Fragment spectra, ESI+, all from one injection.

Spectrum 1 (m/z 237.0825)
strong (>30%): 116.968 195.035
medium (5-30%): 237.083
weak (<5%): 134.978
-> Reads as calcium adduct ion (CaC8H21O3S+). Retention time: 1.2 min.

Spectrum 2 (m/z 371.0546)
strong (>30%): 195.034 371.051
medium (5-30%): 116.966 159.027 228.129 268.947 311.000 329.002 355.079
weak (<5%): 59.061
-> Likely metal adduct ion. Retention time: 1.6 min.

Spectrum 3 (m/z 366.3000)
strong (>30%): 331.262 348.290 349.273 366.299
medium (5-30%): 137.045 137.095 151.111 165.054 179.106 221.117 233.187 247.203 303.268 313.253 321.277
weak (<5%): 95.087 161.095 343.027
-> Ion formula C22H40NO3+; adduct and structure open. A better scan would help confirm this. Retention time: 1.0 min.
Peak assignments: m/z 165.054 C9H9O3+ | m/z 303.268 C21H35O+ | m/z 313.253 C22H33O+ | m/z 348.290 C22H38NO2+ | m/z 349.273 C22H37O3+ | m/z 366.299 precursor
Ranked candidates for C22H36O3 [M+NH4]+: Anacardic acid, CCCCCCCCCCCCCCCc1cccc(O)c1C(=O)O 18% | none of these 82%

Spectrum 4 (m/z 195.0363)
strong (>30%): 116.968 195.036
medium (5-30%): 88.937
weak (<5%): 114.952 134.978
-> Likely inorganic or metal-containing ion. Retention time: 1.5 min.

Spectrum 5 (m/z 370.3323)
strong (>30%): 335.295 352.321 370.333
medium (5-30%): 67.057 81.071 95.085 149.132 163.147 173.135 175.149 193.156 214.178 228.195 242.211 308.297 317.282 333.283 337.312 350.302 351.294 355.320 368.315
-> Ion C22H44NO3+, likely [M+H]+ of C22H43NO3; structure open. Retention time: 1.3 min.
Peak assignments: m/z 95.085 C7H11+ | m/z 149.132 C11H17+ | m/z 175.149 C13H19+ | m/z 228.195 C13H26NO2+ | m/z 242.211 C14H28NO2+ | m/z 335.295 C22H39O2+ | m/z 352.321 C22H42NO2+ | m/z 370.333 precursor

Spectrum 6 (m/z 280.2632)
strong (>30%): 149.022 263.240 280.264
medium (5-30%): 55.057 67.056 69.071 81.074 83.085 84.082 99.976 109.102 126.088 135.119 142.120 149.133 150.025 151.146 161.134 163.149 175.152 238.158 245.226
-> Ion formula C18H34NO+; adduct and structure open. Retention time: 2.3 min.

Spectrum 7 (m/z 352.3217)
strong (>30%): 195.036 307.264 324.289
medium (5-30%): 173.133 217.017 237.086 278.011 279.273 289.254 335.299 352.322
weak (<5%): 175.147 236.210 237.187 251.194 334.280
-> Best ion formula, uncertain: C22H42NO2+. Retention time: 1.5 min.
Peak assignments: m/z 173.133 C13H17+ | m/z 289.254 C20H33O+ | m/z 307.264 C20H35O2+ | m/z 324.289 C20H38NO2+ | m/z 352.322 precursor

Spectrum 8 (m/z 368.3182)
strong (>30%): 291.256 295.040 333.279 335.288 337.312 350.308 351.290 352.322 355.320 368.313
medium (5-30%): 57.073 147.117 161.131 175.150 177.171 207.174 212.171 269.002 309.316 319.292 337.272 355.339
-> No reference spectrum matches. No confident formula. Precursor loses NH3 to 351.290, H2O to 350.308. Small ions: 147.117 C11H15+. Retention time: 1.3 min.

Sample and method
Species: Rattus norvegicus
Preparation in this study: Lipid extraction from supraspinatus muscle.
Sample metadata: time: 30 days after surgery; material: supraspinatus muscle; health: rotator cuff tear; setting: left shoulder
Project: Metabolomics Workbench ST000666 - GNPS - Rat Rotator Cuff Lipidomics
Keywords: Metabolomics Workbench, ST000666, MS analysis
